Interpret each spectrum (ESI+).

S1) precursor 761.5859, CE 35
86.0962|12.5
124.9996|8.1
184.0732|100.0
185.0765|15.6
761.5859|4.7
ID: Likely the lipid PC 34:1 (C42H82NO8P, [M+H]+). The selected precursor is its M+1 isotope peak. Estimated probability 0.87. It comes off at 1.7 min.

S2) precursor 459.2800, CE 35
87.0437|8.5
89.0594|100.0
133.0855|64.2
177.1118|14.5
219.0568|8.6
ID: Assigned ions: 177.1118 C8H17O4+, 133.0855 C6H13O3+, 89.0594 C4H9O2+, 87.0437 C4H7O2+. Likely decaethylene glycol, OCCOCCOCCOCCOCCOCCOCCOCCOCCOCCO or a close isomer (C20H42O11, [M+H]+). Likely class: Organooxygen compounds. Estimated probability 0.87. It comes off at 1.8 min.
Ranked candidates for C20H42O11 [M+H]+: decaethylene glycol, OCCOCCOCCOCCOCCOCCOCCOCCOCCOCCO: 0.45; none of these: 0.55

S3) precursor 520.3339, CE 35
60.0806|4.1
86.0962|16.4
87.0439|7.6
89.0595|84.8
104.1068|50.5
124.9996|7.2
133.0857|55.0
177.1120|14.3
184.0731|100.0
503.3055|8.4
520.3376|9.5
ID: By mass alone: 133.0857 C6H13O3+, 104.1068 C5H14NO+, 89.0595 C4H9O2+, 87.0439 C4H7O2+, 86.0962 C5H12N+. It comes off at 1.8 min.

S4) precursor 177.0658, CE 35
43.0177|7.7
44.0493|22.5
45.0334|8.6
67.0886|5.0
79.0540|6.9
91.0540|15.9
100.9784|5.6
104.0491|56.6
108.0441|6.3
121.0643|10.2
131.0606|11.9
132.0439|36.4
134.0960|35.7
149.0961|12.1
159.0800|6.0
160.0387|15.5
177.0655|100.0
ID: Mass differences fit NH3 to 160.0387, CH3NO to 132.0439, CH2O2 to 131.0606. By mass alone: 121.0643 C8H9O+, 108.0441 C6H6NO+, 104.0491 C7H6N+, 91.0540 C7H7+, 79.0540 C6H7+, 45.0334 C2H5O+, 44.0493 C2H6N+, 43.0177 C2H3O+. It comes off at 2.5 min.

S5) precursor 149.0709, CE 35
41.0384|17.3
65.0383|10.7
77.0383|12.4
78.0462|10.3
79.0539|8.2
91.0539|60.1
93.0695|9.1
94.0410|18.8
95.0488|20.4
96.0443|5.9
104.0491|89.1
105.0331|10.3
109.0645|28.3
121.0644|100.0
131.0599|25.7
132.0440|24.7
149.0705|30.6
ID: Mass differences fit CH3NO to 104.0491. Assigned ions: 132.0440 C8H6NO+, 131.0599 C8H7N2+, 109.0645 C7H9O+, 104.0491 C7H6N+, 95.0488 C6H7O+, 91.0539 C7H7+. Composition C8H9N2O+; not identified further. Estimated probability 0.99. The spectrum may be mixed. It comes off at 2.6 min.

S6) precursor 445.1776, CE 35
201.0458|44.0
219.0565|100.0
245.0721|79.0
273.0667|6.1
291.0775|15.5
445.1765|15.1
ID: Candidate ion formulas, none certain: C24H30O6P+ (86% of fragment height). Under C24H30O6P+: fragment formulas: 291.0775 C15H16O4P+, 273.0667 C15H14O3P+. It comes off at 2.9 min.

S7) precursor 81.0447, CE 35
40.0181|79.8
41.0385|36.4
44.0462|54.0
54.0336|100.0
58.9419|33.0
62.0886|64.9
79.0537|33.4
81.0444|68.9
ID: Mass differences fit HCN to 54.0336. Tentative composition C4H5N2+. This spectrum alone may not be enough to confirm it. Estimated probability 0.83. It comes off at 3.3 min.

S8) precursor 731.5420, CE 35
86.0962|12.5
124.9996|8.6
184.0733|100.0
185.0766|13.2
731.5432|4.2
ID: Composition C40H77NO8P+; not identified further. Likely class: Glycerophospholipids. The selected precursor is its M+1 isotope peak. Estimated probability 0.98. It comes off at 3.5 min.

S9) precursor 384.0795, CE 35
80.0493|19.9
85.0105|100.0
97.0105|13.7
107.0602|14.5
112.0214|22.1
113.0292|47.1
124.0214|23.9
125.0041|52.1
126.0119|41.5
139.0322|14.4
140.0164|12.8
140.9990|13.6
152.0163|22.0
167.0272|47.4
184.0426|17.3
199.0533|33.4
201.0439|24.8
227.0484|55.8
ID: Assigned ions: 227.0484 C9H11N2O3S+, 167.0272 C7H7N2OS+, 126.0119 C4H4N3S+, 85.0105 C4H5S+. Likely formula C14H17N5O4S2 ([M+H]+, ion C14H18N5O4S2+). Estimated probability 0.88. It comes off at 3.9 min.
Ranked candidates for C14H17N5O4S2 [M+H]+: COCC1=CSC2C(NC(=O)C(=NOC)c3csc(N)n3)C(=O)N2C1 (in silico): 0.11; none of these: 0.89

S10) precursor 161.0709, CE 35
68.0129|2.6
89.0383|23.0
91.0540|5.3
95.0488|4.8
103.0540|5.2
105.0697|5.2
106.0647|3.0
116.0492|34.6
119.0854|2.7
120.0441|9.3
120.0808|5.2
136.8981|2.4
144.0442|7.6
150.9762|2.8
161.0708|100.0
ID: Mass differences fit NH3 to 144.0442, CH3NO to 116.0492. Main product ions: 144.0442 C9H6NO+, 120.0441 C7H6NO+, 116.0492 C8H6N+, 105.0697 C8H9+, 91.0540 C7H7+, 89.0383 C7H5+. [M+H]+ of C9H8N2O; best candidate, uncertain: 2-amino-1H-quinolin-4-one, Nc1cc(=O)c2ccccc2[nH]1. Likely class: Quinolines and derivatives. Estimated probability 0.64. It comes off at 4.9 min.
Ranked candidates for C9H8N2O [M+H]+: 2-amino-1H-quinolin-4-one, Nc1cc(=O)c2ccccc2[nH]1: 0.64; 4-amino-1H-quinolin-2-one, Nc1cc(=O)[nH]c2ccccc12: 0.06; 2-methylidene-1H-quinazolin-4-one, C=C1NC(=O)c2ccccc2N1: 0.03; none of these: 0.27

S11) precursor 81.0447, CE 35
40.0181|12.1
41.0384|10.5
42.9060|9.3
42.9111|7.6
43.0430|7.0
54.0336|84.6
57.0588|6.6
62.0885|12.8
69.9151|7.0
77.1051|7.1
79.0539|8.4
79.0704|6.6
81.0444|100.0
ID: Mass differences fit HCN to 54.0336. Likely formula C4H4N2 ([M+H]+, ion C4H5N2+). A better scan would help confirm this. Estimated probability 0.78. It comes off at 4.9 min.
Ranked candidates for C4H4N2 [M+H]+: Pyrazine, c1cnccn1: 0.37; Pyrimidine, c1cncnc1: 0.18; Pyridazine, c1ccnnc1: 0.09; Succinonitrile, N#CCCC#N: 0.03; none of these: 0.33

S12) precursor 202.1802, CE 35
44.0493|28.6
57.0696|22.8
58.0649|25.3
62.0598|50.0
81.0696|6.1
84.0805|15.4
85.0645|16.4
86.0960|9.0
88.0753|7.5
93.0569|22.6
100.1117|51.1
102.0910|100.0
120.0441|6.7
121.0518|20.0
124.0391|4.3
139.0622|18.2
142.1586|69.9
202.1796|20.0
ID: Mass differences fit C2H4O2 to 142.1586. Fragment formulas: 142.1586 C9H20N+, 102.0910 C5H12NO+, 100.1117 C6H14N+. [M+H]+ of C11H23NO2; best candidate, uncertain: 4-Hydroxy-1-(2-hydroxyethyl)-2,2,6,6-tetramethylpiperidine, CC1(C)CC(O)CC(C)(C)N1CCO. Likely class: Piperidines. Estimated probability 0.62. The spectrum may be mixed. It comes off at 4.9 min.
Ranked candidates for C11H23NO2 [M+H]+: 4-Hydroxy-1-(2-hydroxyethyl)-2,2,6,6-tetramethylpiperidine, CC1(C)CC(O)CC(C)(C)N1CCO: 0.62; 1-(2-hydroxyethyl)-2,2,5,5-tetramethylpiperidin-4-ol, CC1(C)CN(CCO)C(C)(C)CC1O: 0.06; 1-(2-hydroxyethyl)-2,2,5,6-tetramethylpiperidin-4-ol, CC1C(O)CC(C)(C)N(CCO)C1C: 0.05; none of these: 0.27

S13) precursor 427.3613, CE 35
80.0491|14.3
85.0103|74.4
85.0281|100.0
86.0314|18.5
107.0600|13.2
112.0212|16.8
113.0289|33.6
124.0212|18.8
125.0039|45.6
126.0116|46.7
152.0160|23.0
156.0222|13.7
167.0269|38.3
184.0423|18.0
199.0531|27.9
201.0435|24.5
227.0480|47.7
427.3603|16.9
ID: Composition C25H48NO4+; not identified further. The selected precursor is its M+1 isotope peak. The spectrum may be mixed. It comes off at 5.1 min.

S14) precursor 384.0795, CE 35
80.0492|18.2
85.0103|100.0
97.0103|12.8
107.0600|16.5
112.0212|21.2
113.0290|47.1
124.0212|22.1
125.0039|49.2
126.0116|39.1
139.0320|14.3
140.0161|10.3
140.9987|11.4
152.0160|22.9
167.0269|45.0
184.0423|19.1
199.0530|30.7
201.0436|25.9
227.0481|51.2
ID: Assigned ions: 227.0481 C9H11N2O3S+, 199.0530 C8H11N2O2S+, 167.0269 C7H7N2OS+, 152.0160 C7H6NOS+, 126.0116 C4H4N3S+, 85.0103 C4H5S+. Likely formula C14H17N5O4S2 ([M+H]+, ion C14H18N5O4S2+). Estimated probability 0.88. It comes off at 5.2 min.
Ranked candidates for C14H17N5O4S2 [M+H]+: COCC1=CSC2C(NC(=O)C(=NOC)c3csc(N)n3)C(=O)N2C1 (in silico): 0.11; none of these: 0.89

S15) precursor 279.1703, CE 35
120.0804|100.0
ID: Tentatively H-Phe-Leu-OH, CC(C)CC(NC(=O)C(N)Cc1ccccc1)C(=O)O or a related isomer (C15H22N2O3, [M+H]+). Likely class: Carboxylic acids and derivatives. Estimated probability 0.54. It comes off at 5.4 min.

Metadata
Species: Homo sapiens
Acquired on: Thermo Orbitrap Fusion Lumos Tribrid
Study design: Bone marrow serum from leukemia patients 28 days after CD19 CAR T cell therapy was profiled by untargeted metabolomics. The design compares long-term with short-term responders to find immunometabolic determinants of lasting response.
Run details: clinical group: leukemia, long-term responder to CD19 CAR T therapy; method: HILIC positive; treatment: CD19 CAR T cell therapy; material: bone marrow serum; time: day 28 after CAR T infusion
Title: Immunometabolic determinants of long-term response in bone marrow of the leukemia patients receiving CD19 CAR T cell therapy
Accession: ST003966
